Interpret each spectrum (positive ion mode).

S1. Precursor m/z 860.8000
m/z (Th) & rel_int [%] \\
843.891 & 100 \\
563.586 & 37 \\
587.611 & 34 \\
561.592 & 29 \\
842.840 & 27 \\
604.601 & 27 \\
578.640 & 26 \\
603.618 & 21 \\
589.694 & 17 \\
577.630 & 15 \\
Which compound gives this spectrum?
Ion formula probably C55H106NO5+. This scan alone may not settle the call. Eluted at 71.2 min.

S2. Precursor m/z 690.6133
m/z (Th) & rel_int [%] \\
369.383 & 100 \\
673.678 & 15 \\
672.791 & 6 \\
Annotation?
Ion formula probably C47H80NO2+. This scan alone may not settle the call. Much of the strong signal is not assigned to this ion. Eluted at 71.3 min.

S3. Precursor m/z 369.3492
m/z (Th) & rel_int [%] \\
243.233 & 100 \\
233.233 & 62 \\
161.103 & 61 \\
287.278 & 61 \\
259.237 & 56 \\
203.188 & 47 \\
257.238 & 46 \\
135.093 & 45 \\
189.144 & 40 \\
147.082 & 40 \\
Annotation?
Composition C27H45+; not identified further. This scan alone may not settle the call. Much of the strong signal is not assigned to this ion. Eluted at 71.3 min.

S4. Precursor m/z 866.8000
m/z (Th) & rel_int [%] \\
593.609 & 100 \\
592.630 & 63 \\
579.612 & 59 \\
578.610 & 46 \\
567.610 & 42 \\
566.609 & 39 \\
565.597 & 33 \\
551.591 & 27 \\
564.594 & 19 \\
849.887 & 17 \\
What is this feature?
Ion formula probably C54H106NO6+. The selected precursor is its M+2 isotope peak. Eluted at 71.3 min.

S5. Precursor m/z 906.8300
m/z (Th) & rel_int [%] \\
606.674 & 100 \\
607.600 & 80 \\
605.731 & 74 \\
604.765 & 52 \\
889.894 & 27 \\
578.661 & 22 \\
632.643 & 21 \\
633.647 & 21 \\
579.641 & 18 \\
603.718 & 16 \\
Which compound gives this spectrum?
Ion formula probably C57H110NO6+. The selected precursor is its M+2 isotope peak. Eluted at 71.3 min.

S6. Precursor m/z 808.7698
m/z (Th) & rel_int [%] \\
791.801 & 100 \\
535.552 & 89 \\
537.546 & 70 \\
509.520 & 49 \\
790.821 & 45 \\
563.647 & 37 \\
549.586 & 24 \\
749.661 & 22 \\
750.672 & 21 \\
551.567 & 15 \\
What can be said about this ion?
Ion formula probably C51H102NO5+. Eluted at 71.3 min.

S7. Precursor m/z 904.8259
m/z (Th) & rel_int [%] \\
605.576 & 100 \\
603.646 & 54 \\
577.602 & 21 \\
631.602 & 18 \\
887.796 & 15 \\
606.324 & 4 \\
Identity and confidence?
Composition C57H110NO6+; not identified further. This scan alone may not settle the call. Eluted at 71.3 min.

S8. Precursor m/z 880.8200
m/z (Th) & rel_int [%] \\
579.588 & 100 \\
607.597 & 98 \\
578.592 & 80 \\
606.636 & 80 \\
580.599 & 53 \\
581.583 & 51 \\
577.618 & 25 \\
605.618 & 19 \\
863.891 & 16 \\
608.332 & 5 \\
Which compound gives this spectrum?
Ion formula probably C55H108NO6+. The selected precursor is its M+2 isotope peak. Eluted at 71.3 min.

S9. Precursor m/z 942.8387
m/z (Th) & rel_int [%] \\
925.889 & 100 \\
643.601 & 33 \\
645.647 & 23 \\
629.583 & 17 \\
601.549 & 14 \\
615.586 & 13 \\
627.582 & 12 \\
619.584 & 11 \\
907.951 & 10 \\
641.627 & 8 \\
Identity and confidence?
Ion formula probably C60H112NO6+. This scan alone may not settle the call. Eluted at 71.3 min.

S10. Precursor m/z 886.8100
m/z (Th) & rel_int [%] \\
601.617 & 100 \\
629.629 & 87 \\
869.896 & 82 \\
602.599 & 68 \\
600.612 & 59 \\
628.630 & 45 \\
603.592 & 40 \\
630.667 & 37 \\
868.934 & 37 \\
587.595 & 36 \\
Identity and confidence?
Ion formula probably C57H106NO5+. The selected precursor is its M+2 isotope peak. Eluted at 71.3 min.

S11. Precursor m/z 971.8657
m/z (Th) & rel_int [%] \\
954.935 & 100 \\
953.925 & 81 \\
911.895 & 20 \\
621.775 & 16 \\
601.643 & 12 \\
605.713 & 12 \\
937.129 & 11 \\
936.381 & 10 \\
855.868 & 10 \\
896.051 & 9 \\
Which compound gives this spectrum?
Ion formula probably C61H115N2O6+. Another ion of the same compound would help confirm this. Eluted at 71.4 min.

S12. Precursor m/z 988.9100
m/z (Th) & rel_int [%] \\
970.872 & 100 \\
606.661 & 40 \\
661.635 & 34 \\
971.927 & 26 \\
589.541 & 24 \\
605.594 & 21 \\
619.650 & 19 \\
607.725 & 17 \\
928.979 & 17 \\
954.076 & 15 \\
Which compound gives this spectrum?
Ion formula probably C63H120NO6+. The selected precursor is its M+2 isotope peak. Eluted at 71.5 min.

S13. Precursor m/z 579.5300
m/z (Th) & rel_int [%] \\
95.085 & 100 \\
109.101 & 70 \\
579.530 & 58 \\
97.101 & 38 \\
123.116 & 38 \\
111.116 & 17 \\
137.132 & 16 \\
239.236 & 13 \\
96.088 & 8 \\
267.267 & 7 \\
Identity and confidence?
Ion formula probably C37H71O4+. Eluted at 71.5 min.
Annotated peaks: 95.085: C7H11+; 97.101: C7H13+; 109.101: C8H13+; 111.116: C8H15+; 123.116: C9H15+; 137.132: C10H17+; 239.236: C16H31O+; 267.267: C18H35O+; 579.530: precursor

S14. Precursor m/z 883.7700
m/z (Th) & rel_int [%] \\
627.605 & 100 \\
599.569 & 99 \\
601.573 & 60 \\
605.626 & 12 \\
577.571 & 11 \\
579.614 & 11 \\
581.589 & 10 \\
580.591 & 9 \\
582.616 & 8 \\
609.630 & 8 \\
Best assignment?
Ion formula probably C55H104NaO6+. Eluted at 71.6 min.
Annotated peaks: 599.569: C39H76NaO2+; 601.573: C37H77O5+

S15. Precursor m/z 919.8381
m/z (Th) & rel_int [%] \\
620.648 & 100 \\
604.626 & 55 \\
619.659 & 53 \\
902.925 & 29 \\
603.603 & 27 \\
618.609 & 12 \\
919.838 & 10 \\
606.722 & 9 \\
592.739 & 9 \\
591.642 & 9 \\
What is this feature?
Ion formula probably C57H111N2O6+. Another ion of the same compound would help confirm this. Eluted at 71.6 min.

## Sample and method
Species: Mus musculus
Mass spectrometer: LTQ Orbitrap Velos
This injection: time: 2 days; method: lipidomics LC-MS/MS positive mode, LTQ Orbitrap Velos; material: lung
Project: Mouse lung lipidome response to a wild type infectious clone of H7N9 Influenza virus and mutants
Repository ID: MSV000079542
